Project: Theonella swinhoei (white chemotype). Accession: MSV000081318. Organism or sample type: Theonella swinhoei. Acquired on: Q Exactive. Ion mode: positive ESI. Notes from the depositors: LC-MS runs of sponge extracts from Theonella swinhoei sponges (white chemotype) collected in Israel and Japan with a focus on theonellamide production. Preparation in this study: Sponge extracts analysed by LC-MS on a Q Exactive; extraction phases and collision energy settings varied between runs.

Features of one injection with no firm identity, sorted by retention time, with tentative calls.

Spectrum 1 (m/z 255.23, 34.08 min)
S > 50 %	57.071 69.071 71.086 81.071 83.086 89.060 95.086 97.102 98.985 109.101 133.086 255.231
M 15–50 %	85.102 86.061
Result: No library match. Formula: undetermined.

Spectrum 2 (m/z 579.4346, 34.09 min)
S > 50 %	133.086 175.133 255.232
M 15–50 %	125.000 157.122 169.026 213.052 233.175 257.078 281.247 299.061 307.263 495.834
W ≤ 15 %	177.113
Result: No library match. Formula: undetermined.

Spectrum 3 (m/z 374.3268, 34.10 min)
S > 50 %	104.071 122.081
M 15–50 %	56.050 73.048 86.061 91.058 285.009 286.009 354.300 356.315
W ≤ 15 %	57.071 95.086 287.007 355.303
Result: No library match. Formula: undetermined. Fragments with one fitting formula: 122.081 C4H12NO3+, 104.071 C4H10NO2+, 95.086 C7H11+, 86.061 C4H8NO+, 57.071 C4H9+, 56.050 C3H6N+.

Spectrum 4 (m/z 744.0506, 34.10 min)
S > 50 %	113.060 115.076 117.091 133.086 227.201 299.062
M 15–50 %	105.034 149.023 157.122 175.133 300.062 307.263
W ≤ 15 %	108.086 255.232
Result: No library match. Formula: undetermined. Fragments with one fitting formula: 117.091 C6H13O2+, 115.076 C6H11O2+, 113.060 C6H9O2+.

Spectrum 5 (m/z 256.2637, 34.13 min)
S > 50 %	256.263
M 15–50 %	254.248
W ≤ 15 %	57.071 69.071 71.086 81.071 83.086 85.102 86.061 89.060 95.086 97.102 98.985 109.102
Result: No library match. Formula: undetermined. Fragments with one fitting formula: 97.102 C7H13+, 86.061 C4H8NO+, 85.102 C6H13+, 83.086 C6H11+, 71.086 C5H11+, 69.071 C5H9+, 57.071 C4H9+.

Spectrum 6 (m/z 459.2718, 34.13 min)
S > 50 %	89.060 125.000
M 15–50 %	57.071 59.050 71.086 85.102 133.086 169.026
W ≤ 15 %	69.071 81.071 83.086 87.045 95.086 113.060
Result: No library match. Formula: undetermined. Fragments with one fitting formula: 113.060 C6H9O2+, 95.086 C7H11+, 89.060 C4H9O2+, 87.045 C4H7O2+, 85.102 C6H13+, 83.086 C6H11+, 81.071 C6H9+, 71.086 C5H11+, 69.071 C5H9+, 59.050 C3H7O+, 57.071 C4H9+. Often a marker: 89.060 (polyethylene glycol unit); isomers are possible.

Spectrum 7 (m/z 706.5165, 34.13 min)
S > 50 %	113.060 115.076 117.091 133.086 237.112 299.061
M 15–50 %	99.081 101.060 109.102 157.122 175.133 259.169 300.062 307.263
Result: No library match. Formula: undetermined. Fragments with one fitting formula: 117.091 C6H13O2+, 115.076 C6H11O2+, 113.060 C6H9O2+, 109.102 C8H13+, 101.060 C5H9O2+, 99.081 C6H11O+.

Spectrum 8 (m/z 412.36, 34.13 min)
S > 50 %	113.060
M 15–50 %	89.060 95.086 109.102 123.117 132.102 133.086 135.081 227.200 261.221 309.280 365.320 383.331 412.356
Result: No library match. Formula: undetermined. Fragments with one fitting formula: 123.117 C9H15+, 113.060 C6H9O2+, 109.102 C8H13+, 95.086 C7H11+, 89.060 C4H9O2+. Often a marker: 89.060 (polyethylene glycol unit); isomers are possible.

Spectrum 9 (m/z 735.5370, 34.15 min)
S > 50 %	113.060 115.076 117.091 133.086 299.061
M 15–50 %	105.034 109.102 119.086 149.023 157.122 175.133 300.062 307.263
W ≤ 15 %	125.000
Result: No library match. Formula: undetermined. Fragments with one fitting formula: 119.086 C9H11+, 117.091 C6H13O2+, 115.076 C6H11O2+, 113.060 C6H9O2+, 109.102 C8H13+.

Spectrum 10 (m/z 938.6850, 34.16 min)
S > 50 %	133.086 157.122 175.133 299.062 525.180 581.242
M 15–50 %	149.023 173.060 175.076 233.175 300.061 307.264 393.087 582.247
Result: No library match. Formula: undetermined.

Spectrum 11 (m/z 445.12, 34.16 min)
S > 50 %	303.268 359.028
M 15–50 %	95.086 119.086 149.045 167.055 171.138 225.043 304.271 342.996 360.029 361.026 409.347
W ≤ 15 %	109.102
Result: Reads as siloxane background ion. This scan alone may not settle the call.

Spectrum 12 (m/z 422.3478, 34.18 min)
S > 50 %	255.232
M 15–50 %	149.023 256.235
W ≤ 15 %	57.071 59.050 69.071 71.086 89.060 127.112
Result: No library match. Formula: undetermined. Fragments with one fitting formula: 89.060 C4H9O2+, 71.086 C5H11+.

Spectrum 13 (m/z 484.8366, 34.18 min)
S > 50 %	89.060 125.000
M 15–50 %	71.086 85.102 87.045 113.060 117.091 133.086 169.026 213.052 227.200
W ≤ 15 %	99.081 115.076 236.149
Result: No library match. Formula: undetermined. Fragments with one fitting formula: 117.091 C6H13O2+, 115.076 C6H11O2+, 113.060 C6H9O2+, 99.081 C6H11O+, 89.060 C4H9O2+, 87.045 C4H7O2+, 85.102 C6H13+, 71.086 C5H11+. Often a marker: 89.060 (polyethylene glycol unit); isomers are possible.

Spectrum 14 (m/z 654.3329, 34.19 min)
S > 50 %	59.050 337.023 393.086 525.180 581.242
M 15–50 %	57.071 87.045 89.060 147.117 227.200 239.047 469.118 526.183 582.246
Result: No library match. Formula: undetermined. Fragments with one fitting formula: 89.060 C4H9O2+, 87.045 C4H7O2+, 59.050 C3H7O+, 57.071 C4H9+. Often a marker: 89.060 (polyethylene glycol unit); isomers are possible.

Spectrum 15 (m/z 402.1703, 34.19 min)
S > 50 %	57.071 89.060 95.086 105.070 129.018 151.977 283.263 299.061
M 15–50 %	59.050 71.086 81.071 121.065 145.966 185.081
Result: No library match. Formula: undetermined. Fragments with one fitting formula: 121.065 C8H9O+, 105.070 C8H9+, 95.086 C7H11+, 89.060 C4H9O2+, 81.071 C6H9+, 71.086 C5H11+, 59.050 C3H7O+, 57.071 C4H9+. Often a marker: 89.060 (polyethylene glycol unit); isomers are possible.

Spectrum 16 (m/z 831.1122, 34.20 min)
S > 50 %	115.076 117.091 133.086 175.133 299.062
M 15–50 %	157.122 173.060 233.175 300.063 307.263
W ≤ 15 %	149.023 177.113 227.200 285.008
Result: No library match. Formula: undetermined. Fragments with one fitting formula: 117.091 C6H13O2+, 115.076 C6H11O2+.

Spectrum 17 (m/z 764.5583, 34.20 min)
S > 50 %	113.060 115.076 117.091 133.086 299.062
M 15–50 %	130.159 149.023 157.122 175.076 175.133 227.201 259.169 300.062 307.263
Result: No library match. Formula: undetermined. Fragments with one fitting formula: 130.159 C8H20N+, 117.091 C6H13O2+, 115.076 C6H11O2+, 113.060 C6H9O2+.

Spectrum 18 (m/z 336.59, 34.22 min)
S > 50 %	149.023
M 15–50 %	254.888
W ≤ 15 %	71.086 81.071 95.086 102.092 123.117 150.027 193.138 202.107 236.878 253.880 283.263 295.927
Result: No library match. Formula: undetermined. Fragments with one fitting formula: 123.117 C9H15+, 102.092 C5H12NO+, 81.071 C6H9+, 71.086 C5H11+.

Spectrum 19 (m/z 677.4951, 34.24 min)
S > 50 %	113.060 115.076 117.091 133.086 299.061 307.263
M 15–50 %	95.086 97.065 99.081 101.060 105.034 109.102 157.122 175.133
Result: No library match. Formula: undetermined. Fragments with one fitting formula: 117.091 C6H13O2+, 115.076 C6H11O2+, 113.060 C6H9O2+, 109.102 C8H13+, 101.060 C5H9O2+, 99.081 C6H11O+, 97.065 C6H9O+, 95.086 C7H11+.

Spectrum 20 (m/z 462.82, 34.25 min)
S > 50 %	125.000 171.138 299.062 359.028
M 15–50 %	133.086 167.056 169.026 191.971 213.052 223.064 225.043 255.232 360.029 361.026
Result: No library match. Formula: undetermined.

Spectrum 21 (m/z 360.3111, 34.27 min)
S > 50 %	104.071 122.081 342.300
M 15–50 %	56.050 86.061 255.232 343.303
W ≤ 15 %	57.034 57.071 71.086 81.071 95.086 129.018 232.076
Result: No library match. Formula: undetermined. Fragments with one fitting formula: 122.081 C4H12NO3+, 104.071 C4H10NO2+, 95.086 C7H11+, 86.061 C4H8NO+, 81.071 C6H9+, 71.086 C5H11+, 57.071 C4H9+, 57.034 C3H5O+.

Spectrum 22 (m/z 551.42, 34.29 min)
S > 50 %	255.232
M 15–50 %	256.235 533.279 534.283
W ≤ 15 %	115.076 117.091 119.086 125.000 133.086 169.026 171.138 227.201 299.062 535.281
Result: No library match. Formula: undetermined. Fragments with one fitting formula: 119.086 C9H11+, 117.091 C6H13O2+.

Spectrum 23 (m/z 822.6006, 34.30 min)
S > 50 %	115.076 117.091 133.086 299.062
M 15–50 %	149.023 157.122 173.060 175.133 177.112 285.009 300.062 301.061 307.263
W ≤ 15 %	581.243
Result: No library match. Formula: undetermined. Fragments with one fitting formula: 117.091 C6H13O2+, 115.076 C6H11O2+.

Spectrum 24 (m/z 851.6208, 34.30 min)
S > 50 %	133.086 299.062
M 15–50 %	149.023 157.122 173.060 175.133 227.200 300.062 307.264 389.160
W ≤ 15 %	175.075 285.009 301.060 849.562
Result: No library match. Formula: undetermined.

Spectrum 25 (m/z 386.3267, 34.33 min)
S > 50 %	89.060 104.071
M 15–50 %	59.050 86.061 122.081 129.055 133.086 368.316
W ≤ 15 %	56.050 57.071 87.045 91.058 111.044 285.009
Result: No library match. Formula: undetermined. Fragments with one fitting formula: 122.081 C4H12NO3+, 111.044 C6H7O2+, 104.071 C4H10NO2+, 89.060 C4H9O2+, 87.045 C4H7O2+, 86.061 C4H8NO+, 59.050 C3H7O+, 57.071 C4H9+, 56.050 C3H6N+. Often a marker: 89.060 (polyethylene glycol unit); isomers are possible.

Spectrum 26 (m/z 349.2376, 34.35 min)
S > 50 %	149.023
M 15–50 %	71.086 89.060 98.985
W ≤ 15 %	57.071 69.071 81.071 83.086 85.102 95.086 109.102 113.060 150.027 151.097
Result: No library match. Formula: undetermined. Fragments with one fitting formula: 109.102 C8H13+, 95.086 C7H11+, 89.060 C4H9O2+, 83.086 C6H11+, 81.071 C6H9+, 71.086 C5H11+, 69.071 C5H9+, 57.071 C4H9+. Often a marker: 89.060 (polyethylene glycol unit); isomers are possible.

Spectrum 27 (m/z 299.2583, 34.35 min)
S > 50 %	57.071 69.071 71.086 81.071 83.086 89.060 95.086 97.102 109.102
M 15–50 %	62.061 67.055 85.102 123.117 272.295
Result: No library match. Formula: undetermined. Fragments with one fitting formula: 123.117 C9H15+, 109.102 C8H13+, 97.102 C7H13+, 95.086 C7H11+, 89.060 C4H9O2+, 85.102 C6H13+, 83.086 C6H11+, 81.071 C6H9+, 71.086 C5H11+, 69.071 C5H9+, 67.055 C5H7+, 62.061 C2H8NO+, 57.071 C4H9+. Often a marker: 89.060 (polyethylene glycol unit); isomers are possible.

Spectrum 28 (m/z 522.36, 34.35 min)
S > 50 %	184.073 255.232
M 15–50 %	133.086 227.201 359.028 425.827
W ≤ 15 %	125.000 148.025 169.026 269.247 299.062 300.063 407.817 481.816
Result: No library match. Formula: undetermined.

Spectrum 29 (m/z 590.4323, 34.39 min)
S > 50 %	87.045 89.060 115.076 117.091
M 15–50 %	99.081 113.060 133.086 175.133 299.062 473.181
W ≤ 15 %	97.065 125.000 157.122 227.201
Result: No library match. Formula: undetermined. Fragments with one fitting formula: 117.091 C6H13O2+, 115.076 C6H11O2+, 113.060 C6H9O2+, 99.081 C6H11O+, 97.065 C6H9O+, 89.060 C4H9O2+, 87.045 C4H7O2+. Often a marker: 89.060 (polyethylene glycol unit); isomers are possible.
